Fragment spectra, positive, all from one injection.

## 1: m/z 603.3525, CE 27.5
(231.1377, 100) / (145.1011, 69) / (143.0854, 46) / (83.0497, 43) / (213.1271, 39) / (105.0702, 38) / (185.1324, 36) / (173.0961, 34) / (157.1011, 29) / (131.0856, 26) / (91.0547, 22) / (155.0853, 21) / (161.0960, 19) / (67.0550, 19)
Ion formula probably C34H51O9+. Confidence 0.87.
Annotated peaks: 67.0550 C5H7+; 83.0497 C5H7O+; 91.0547 C7H7+; 105.0702 C8H9+; 131.0856 C10H11+; 143.0854 C11H11+; 145.1011 C11H13+; 155.0853 C12H11+; 157.1011 C12H13+; 161.0960 C11H13O+; 173.0961 C12H13O+; 185.1324 C14H17+; 213.1271 C15H17O+; 231.1377 C15H19O2+

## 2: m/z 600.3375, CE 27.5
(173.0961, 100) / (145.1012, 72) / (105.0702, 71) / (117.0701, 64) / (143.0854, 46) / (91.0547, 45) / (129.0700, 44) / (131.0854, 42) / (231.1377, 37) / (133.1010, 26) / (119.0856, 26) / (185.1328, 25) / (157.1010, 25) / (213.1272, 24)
Ion formula probably C30H50NO11+. Confidence 0.81.
Annotated peaks: 91.0547 C7H7+; 105.0702 C8H9+; 117.0701 C9H9+; 119.0856 C9H11+; 129.0700 C10H9+; 131.0854 C10H11+; 133.1010 C10H13+; 143.0854 C11H11+; 145.1012 C11H13+; 157.1010 C12H13+; 173.0961 C12H13O+; 185.1328 C14H17+; 213.1272 C15H17O+; 231.1377 C15H19O2+

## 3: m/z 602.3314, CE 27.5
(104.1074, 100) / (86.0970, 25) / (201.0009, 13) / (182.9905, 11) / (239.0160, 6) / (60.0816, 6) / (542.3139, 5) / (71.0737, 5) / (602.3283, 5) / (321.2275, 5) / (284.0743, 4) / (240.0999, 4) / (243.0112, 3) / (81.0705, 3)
Low-mass fragments fit 104.1074 C5H14NO+, 86.0970 C5H12N+. Often a marker: 104.1074 (choline), 86.0970 (leucine or isoleucine immonium); isomers are possible. Candidate ion formulas, none certain: C28H53NNaO9S+ (78% of fragment height).

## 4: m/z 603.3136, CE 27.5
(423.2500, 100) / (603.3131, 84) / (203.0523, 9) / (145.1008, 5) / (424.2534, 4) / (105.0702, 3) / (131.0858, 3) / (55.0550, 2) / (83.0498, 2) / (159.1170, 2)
Ion formula probably C31H48NaO10+. Confidence 0.73.
Annotated peaks: 145.1008 C11H13+; 203.0523 C6H12NaO6+; 423.2500 C25H36NaO4+ (C6H12O6 lost); 603.3131 C31H48NaO10+ precursor

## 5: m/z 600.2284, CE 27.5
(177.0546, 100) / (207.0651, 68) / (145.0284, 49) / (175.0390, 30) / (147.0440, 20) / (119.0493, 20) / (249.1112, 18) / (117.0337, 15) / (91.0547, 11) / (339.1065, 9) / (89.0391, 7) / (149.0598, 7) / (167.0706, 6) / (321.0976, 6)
C27H38NO14+; most likely C27H34O14 as [M+NH4]+. No structure assigned. Confidence 0.79.
Annotated peaks: 89.0391 C7H5+; 91.0547 C7H7+; 117.0337 C8H5O+; 119.0493 C8H7O+; 145.0284 C9H5O2+; 147.0440 C9H7O2+; 149.0598 C9H9O2+; 167.0706 C9H11O3+; 175.0390 C10H7O3+; 177.0546 C10H9O3+; 207.0651 C11H11O4+; 321.0976 C16H17O7+

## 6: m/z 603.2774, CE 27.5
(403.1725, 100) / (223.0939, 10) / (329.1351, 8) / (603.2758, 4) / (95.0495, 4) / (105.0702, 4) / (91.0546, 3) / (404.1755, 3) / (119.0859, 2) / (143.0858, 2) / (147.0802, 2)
Unassigned.

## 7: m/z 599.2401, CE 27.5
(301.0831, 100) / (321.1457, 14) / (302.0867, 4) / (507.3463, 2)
Candidate ion formulas, none certain: C32H40O9P+ (90% of fragment height).

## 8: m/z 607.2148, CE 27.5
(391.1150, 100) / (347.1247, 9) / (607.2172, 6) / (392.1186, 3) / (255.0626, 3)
Ion formula probably C31H36NaO11+. Confidence 0.52.
Annotated peaks: 347.1247 C20H20NaO4+; 391.1150 C21H20NaO6+; 607.2172 C31H36NaO11+ precursor

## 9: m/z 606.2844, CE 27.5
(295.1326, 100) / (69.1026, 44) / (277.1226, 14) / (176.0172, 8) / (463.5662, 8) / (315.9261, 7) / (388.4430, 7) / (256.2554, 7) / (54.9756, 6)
Ion formula probably C38H40NO6+. Confidence 0.63.
Annotated peaks: 277.1226 C19H17O2+; 295.1326 C19H19O3+

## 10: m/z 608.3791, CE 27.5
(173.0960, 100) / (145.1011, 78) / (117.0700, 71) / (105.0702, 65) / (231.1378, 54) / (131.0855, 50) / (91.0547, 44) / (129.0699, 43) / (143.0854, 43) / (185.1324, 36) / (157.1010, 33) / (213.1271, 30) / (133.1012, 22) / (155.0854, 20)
Ion formula probably C33H54NO9+. Confidence 0.82.
Annotated peaks: 91.0547 C7H7+; 105.0702 C8H9+; 117.0700 C9H9+; 129.0699 C10H9+; 131.0855 C10H11+; 133.1012 C10H13+; 143.0854 C11H11+; 145.1011 C11H13+; 155.0854 C12H11+; 157.1010 C12H13+; 173.0960 C12H13O+; 185.1324 C14H17+; 213.1271 C15H17O+; 231.1378 C15H19O2+

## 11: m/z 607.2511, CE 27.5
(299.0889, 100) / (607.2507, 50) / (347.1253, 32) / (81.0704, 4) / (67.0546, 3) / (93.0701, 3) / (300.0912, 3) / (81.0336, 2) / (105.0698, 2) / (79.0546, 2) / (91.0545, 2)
Candidate ion formulas, none certain: C27H44O13P+ (95% of fragment height); C32H40NaO10+ (95% of fragment height).

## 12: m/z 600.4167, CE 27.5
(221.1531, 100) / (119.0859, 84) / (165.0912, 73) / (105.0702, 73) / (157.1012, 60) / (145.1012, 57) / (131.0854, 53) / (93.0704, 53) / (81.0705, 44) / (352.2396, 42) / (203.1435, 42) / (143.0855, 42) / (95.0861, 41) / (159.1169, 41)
Low-mass fragments fit 159.1169 C12H15+, 157.1012 C12H13+, 145.1012 C11H13+, 143.0855 C11H11+, 131.0854 C10H11+, 119.0859 C9H11+, 105.0702 C8H9+, 95.0861 C7H11+, 93.0704 C7H9+, 81.0705 C6H9+.

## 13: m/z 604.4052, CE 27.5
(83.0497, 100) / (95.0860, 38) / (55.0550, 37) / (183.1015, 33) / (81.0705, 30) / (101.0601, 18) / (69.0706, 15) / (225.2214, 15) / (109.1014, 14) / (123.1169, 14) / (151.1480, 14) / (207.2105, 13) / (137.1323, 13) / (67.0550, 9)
Ion formula probably C31H58NO10+. Confidence 0.54.
Annotated peaks: 55.0550 C4H7+; 67.0550 C5H7+; 69.0706 C5H9+; 81.0705 C6H9+; 83.0497 C5H7O+; 95.0860 C7H11+; 101.0601 C5H9O2+; 109.1014 C8H13+; 123.1169 C9H15+; 137.1323 C10H17+; 151.1480 C11H19+; 183.1015 C10H15O3+; 207.2105 C15H27+; 225.2214 C15H29O+

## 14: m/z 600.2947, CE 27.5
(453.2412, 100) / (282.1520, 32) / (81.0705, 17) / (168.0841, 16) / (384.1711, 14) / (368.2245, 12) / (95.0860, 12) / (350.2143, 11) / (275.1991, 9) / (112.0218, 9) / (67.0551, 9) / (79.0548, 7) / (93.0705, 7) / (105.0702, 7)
Low-mass fragments fit 105.0702 C8H9+, 95.0860 C7H11+, 93.0705 C7H9+, 79.0548 C6H7+. Candidate ion formulas, none certain: C28H46N3O9S+ (85% of fragment height).

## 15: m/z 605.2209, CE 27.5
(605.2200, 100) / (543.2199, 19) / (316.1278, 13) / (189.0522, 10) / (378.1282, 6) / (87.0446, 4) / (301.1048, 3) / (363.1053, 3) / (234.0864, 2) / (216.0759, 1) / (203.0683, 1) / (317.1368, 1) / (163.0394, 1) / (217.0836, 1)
Ion formula probably C28H38NaO13+. Confidence 0.84.
Candidates for C28H38O13 [M+Na]+, with the chance of each: 5,5'-Dimethoxylariciresinol 4-O-glucoside, COc1cc(CC2COC(c3cc(OC)c(OC4OC(CO)C(O)C(O)C4O)c(OC)c3)C2CO)cc(OC)c1O (18%); none of these (82%)
Annotated peaks: 87.0446 C4H7O2+; 163.0394 C9H7O3+; 189.0522 C9H10NaO3+; 203.0683 C10H12NaO3+; 217.0836 C11H14NaO3+; 301.1048 C15H18NaO5+; 316.1278 C16H21NaO5+•; 317.1368 C16H22NaO5+; 363.1053 C16H20NaO8+; 378.1282 C17H23NaO8+•; 543.2199 C27H36NaO10+ (CH2O3 lost); 605.2200 C28H38NaO13+ precursor

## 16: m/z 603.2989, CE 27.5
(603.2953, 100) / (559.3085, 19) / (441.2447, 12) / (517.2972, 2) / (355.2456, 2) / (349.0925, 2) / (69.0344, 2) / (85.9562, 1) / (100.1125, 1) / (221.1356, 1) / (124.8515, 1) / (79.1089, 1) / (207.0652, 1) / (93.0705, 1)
Low-mass fragments fit 100.1125 C6H14N+, 93.0705 C7H9+.

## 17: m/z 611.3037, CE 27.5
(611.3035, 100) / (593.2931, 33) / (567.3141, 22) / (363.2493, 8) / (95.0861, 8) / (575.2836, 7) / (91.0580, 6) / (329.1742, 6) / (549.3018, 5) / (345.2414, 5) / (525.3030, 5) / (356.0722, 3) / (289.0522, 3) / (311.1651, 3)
Ion formula probably C29H48NaO12+. Confidence 0.87.
Annotated peaks: 95.0861 C7H11+; 311.1651 C20H23O3+; 329.1742 C20H25O4+; 345.2414 C20H34NaO3+; 525.3030 C26H46NaO9+ (C3H2O3 lost); 567.3141 C28H48NaO10+ (CO2 lost); 593.2931 C29H46NaO11+ (H2O lost); 611.3035 C29H48NaO12+ precursor

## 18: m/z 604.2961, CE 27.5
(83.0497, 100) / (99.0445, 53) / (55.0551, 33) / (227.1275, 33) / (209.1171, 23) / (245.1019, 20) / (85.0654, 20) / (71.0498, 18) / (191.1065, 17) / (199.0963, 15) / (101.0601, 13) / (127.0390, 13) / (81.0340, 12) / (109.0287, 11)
Ion formula probably C28H46NO13+. Confidence 0.88.
Annotated peaks: 55.0551 C4H7+; 71.0498 C4H7O+; 81.0340 C5H5O+; 83.0497 C5H7O+; 85.0654 C5H9O+; 99.0445 C5H7O2+; 101.0601 C5H9O2+; 109.0287 C6H5O2+; 127.0390 C6H7O3+; 191.1065 C12H15O2+; 199.0963 C10H15O4+; 209.1171 C12H17O3+; 227.1275 C12H19O4+; 245.1019 C11H17O6+

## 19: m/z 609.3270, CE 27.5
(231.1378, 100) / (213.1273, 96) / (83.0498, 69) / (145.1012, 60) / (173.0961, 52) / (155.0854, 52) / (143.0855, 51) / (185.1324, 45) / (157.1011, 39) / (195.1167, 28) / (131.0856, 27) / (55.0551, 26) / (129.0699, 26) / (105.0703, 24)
Ion formula probably C32H49O11+. Confidence 0.80.
Annotated peaks: 55.0551 C4H7+; 83.0498 C5H7O+; 105.0703 C8H9+; 129.0699 C10H9+; 131.0856 C10H11+; 143.0855 C11H11+; 145.1012 C11H13+; 155.0854 C12H11+; 157.1011 C12H13+; 173.0961 C12H13O+; 185.1324 C14H17+; 195.1167 C15H15+; 213.1273 C15H17O+; 231.1378 C15H19O2+

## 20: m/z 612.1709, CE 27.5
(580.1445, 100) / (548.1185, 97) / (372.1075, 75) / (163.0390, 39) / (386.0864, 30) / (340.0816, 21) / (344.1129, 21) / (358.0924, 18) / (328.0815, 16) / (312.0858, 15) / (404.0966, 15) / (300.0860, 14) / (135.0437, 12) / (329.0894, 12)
Ion formula probably C30H30NO13+. Confidence 0.62.
Annotated peaks: 135.0437 C8H7O2+; 163.0390 C9H7O3+; 328.0815 C17H14NO6+; 329.0894 C17H15NO6+•; 340.0816 C18H14NO6+; 344.1129 C18H18NO6+; 358.0924 C18H16NO7+; 372.1075 C19H18NO7+; 386.0864 C19H16NO8+; 404.0966 C16H20O12+•; 548.1185 C28H22NO11+ (C2H8O2 lost); 580.1445 C29H26NO12+ (CH4O lost)

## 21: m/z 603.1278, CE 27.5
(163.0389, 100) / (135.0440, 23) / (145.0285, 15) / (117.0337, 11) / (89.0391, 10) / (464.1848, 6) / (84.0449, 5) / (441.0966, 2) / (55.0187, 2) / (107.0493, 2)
Low-mass fragments fit 89.0391 C7H5+, 84.0449 C4H6NO+.

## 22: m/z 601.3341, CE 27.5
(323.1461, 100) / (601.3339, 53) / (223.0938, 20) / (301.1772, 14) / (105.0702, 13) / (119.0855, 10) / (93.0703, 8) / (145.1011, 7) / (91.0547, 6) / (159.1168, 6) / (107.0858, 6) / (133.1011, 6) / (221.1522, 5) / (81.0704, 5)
Ion formula probably C32H50NaO9+. Confidence 0.58.
Annotated peaks: 81.0704 C6H9+; 91.0547 C7H7+; 93.0703 C7H9+; 105.0702 C8H9+; 107.0858 C8H11+; 119.0855 C9H11+; 133.1011 C10H13+; 145.1011 C11H13+; 159.1168 C12H15+; 221.1522 C12H22NaO2+; 223.0938 C10H16NaO4+; 301.1772 C17H26NaO3+; 323.1461 C15H24NaO6+; 601.3339 C32H50NaO9+ precursor

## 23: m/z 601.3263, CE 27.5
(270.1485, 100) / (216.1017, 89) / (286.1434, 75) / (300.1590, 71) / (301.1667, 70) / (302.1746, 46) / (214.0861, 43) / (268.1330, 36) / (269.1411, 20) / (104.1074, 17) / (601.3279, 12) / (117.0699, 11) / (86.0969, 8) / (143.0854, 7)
Possibly a dimer of the ion at 301.1667. Low-mass fragments fit 143.0854 C11H11+, 117.0699 C9H9+, 104.1074 C5H14NO+, 86.0969 C5H12N+. Often a marker: 104.1074 (choline); isomers are possible.

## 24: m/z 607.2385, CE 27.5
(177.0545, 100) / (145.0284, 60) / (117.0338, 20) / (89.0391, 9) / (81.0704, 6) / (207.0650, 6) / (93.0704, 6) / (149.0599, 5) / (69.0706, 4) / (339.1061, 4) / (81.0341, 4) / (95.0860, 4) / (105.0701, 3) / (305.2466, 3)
C30H39O13+; most likely C30H38O13 as [M+H]+. No structure assigned. Confidence 0.79.
Annotated peaks: 69.0706 C5H9+; 81.0704 C6H9+; 89.0391 C7H5+; 93.0704 C7H9+; 117.0338 C8H5O+; 145.0284 C9H5O2+; 149.0599 C9H9O2+; 177.0545 C10H9O3+; 207.0650 C11H11O4+

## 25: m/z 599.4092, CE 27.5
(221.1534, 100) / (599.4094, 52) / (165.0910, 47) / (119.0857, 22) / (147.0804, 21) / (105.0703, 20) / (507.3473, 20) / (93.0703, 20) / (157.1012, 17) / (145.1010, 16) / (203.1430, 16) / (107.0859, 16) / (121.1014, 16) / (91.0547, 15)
Ion formula probably C40H55O4+. Confidence 0.81.
Annotated peaks: 91.0547 C7H7+; 93.0703 C7H9+; 105.0703 C8H9+; 107.0859 C8H11+; 119.0857 C9H11+; 121.1014 C9H13+; 145.1010 C11H13+; 147.0804 C10H11O+; 157.1012 C12H13+; 165.0910 C10H13O2+; 203.1430 C14H19O+; 221.1534 C14H21O2+; 507.3473 C33H47O4+ (C7H8 lost); 599.4094 C40H55O4+ precursor

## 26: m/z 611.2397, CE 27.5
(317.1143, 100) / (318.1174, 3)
Ion formula probably C38H36NaO6+. Confidence 0.51.
Annotated peaks: 317.1143 C19H18NaO3+

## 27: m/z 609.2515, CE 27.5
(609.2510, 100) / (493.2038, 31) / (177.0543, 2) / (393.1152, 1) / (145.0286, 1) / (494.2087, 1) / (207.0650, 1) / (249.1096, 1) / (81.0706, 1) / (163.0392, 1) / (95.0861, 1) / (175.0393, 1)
Ion formula probably C28H42NaO13+. Confidence 0.87.
Annotated peaks: 145.0286 C9H5O2+; 177.0543 C10H9O3+; 393.1152 C17H22NaO9+; 493.2038 C23H34NaO10+ (C5H8O3 lost); 609.2510 C28H42NaO13+ precursor

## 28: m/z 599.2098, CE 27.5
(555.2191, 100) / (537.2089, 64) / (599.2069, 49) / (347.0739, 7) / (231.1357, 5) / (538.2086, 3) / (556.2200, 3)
Ion formula probably C29H36NaO12+. Confidence 0.90.
Annotated peaks: 231.1357 C13H20NaO2+; 347.0739 C15H16NaO8+; 537.2089 C28H34NaO9+ (CH2O3 lost); 555.2191 C28H36NaO10+ (CO2 lost); 599.2069 C29H36NaO12+ precursor

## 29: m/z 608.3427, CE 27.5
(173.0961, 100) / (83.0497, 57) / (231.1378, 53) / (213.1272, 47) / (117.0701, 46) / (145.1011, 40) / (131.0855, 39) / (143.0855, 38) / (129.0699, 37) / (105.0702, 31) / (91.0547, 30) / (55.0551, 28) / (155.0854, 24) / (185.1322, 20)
Ion formula probably C32H50NO10+. Confidence 0.84.
Annotated peaks: 55.0551 C4H7+; 83.0497 C5H7O+; 91.0547 C7H7+; 105.0702 C8H9+; 117.0701 C9H9+; 129.0699 C10H9+; 131.0855 C10H11+; 143.0855 C11H11+; 145.1011 C11H13+; 155.0854 C12H11+; 173.0961 C12H13O+; 185.1322 C14H17+; 213.1272 C15H17O+; 231.1378 C15H19O2+
